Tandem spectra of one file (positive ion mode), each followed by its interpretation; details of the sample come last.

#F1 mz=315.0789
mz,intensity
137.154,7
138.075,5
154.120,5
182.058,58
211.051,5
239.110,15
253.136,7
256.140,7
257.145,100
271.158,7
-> Ion formula C10H16N2NaO8+; adduct and structure open. This scan alone may not settle the call. Much of the strong signal is not assigned to this ion. Observed at 2.4 min.

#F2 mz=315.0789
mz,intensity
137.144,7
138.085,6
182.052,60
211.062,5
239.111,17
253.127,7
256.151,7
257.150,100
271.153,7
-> Ion formula C10H16N2NaO8+; adduct and structure open. This scan alone may not settle the call. Much of the strong signal is not assigned to this ion. Observed at 2.4 min.

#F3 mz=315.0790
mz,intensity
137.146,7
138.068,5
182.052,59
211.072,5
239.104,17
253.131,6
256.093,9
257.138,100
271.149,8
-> Ion formula probably C10H16N2NaO8+. This scan alone may not settle the call. Much of the strong signal is not assigned to this ion. Observed at 2.4 min.

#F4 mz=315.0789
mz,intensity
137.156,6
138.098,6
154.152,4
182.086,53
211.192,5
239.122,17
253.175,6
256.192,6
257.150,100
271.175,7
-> Ion formula probably C10H16N2NaO8+. This scan alone may not settle the call. Much of the strong signal is not assigned to this ion. Observed at 2.4 min.

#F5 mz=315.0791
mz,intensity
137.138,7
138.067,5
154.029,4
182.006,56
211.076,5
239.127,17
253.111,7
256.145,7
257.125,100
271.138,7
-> Ion formula probably C10H16N2NaO8+. This scan alone may not settle the call. Much of the strong signal is not assigned to this ion. Observed at 2.4 min.

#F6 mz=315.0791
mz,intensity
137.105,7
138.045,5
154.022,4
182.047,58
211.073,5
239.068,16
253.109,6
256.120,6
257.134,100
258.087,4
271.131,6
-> Ion formula probably C10H16N2NaO8+. This scan alone may not settle the call. Much of the strong signal is not assigned to this ion. Observed at 2.4 min.

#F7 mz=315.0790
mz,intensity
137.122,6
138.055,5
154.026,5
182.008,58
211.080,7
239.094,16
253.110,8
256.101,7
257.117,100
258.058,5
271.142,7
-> Ion formula probably C10H16N2NaO8+. This scan alone may not settle the call. Much of the strong signal is not assigned to this ion. Observed at 2.4 min.

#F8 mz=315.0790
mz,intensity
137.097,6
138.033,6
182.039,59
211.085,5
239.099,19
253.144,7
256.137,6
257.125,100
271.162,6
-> Ion formula probably C10H16N2NaO8+. This scan alone may not settle the call. Much of the strong signal is not assigned to this ion. Observed at 2.4 min.

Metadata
Sample origin: Homo sapiens
Acquired on: LTQ Orbitrap Velos (Thermo Scientific)
Study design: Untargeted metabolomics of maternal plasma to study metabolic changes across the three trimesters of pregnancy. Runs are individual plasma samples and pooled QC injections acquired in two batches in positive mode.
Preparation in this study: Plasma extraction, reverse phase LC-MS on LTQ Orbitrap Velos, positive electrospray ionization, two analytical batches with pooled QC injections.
Material: maternal plasma
Study: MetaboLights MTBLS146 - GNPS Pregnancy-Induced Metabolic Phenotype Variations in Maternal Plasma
Tags: Homo sapiens
Accession: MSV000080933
